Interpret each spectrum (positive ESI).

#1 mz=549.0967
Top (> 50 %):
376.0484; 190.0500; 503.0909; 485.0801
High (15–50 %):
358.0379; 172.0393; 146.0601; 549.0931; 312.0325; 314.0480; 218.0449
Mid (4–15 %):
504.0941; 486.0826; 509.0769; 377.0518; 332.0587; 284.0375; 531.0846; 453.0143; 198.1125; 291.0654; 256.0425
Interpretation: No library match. Candidate ion formulas, none certain: C27H21N2O9S+ 0.63. Top candidate: [M+H]+ of C27H20N2O9S. Under C27H21N2O9S+: fragment formulas: 531.0846 C27H19N2O8S+, 503.0909 C26H19N2O7S+, 485.0801 C26H17N2O6S+, 376.0484 C17H14NO7S+, 358.0379 C17H12NO6S+, 332.0587 C16H14NO5S+, 314.0480 C16H12NO4S+, 312.0325 C16H10NO4S+, 284.0375 C15H10NO3S+, 256.0425 C14H10NO2S+, 218.0449 C11H8NO4+, 190.0500 C10H8NO3+, 172.0393 C10H6NO2+, 146.0601 C9H8NO+. Precursor loses CH2O2 to 503.0909, CH2O2 + H2O to 485.0801. Observed at 4.7 min.

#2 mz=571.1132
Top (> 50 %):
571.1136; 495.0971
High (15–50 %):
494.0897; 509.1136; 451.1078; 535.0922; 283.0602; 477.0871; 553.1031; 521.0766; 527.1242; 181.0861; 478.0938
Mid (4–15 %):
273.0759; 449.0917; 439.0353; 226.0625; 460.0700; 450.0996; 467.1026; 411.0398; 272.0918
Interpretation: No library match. Candidate ion formulas, none certain: C33H19N2O8+ 0.14. Precursor loses H2O to 553.1031, 2 H2O to 535.0922, CO2 to 527.1242. Observed at 4.8 min.

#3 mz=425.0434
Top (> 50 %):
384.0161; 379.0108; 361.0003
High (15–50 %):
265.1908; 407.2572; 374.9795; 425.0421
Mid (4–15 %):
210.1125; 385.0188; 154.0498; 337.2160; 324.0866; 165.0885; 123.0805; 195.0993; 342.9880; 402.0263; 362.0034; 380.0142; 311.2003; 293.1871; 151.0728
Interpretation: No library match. No confident formula. Fragments with one fitting formula: 154.0498 C7H8NO3+, 123.0805 C8H11O+. Observed at 4.9 min.

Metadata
Organism or sample type: Alternaria
MS platform: Q Exactive
Time: 3 weeks
Method: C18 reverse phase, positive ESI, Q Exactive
Extract: ethyl acetate
Material: fungal culture extract
Study: Chemical and Genetic Fungal Diversity
